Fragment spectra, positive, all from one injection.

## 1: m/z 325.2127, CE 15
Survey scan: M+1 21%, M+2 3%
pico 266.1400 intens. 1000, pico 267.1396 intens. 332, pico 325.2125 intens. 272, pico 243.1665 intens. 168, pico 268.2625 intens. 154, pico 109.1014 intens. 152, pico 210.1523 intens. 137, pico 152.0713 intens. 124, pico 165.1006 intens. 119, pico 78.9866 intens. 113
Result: Neutral losses: C3H9N to 266.1400. Small ions: 109.1014 C8H13+. No confident formula. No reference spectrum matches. Retention 1139 s.

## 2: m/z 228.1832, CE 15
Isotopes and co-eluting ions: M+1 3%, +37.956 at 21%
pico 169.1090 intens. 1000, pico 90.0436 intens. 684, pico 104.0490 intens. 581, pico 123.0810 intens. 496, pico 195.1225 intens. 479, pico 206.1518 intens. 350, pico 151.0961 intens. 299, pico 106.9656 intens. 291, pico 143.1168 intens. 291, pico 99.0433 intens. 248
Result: Neutral losses: C3H9N to 169.1090. No confident formula. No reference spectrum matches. Retention 1140 s.

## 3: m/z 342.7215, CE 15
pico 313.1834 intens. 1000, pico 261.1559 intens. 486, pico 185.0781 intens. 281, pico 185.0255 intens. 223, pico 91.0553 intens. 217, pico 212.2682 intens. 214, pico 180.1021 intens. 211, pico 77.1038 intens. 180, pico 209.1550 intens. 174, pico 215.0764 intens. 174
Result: No confident formula. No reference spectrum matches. The spectrum may be mixed. Retention 1140 s.

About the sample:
Acquired on: Waters SYNAPT G2-S
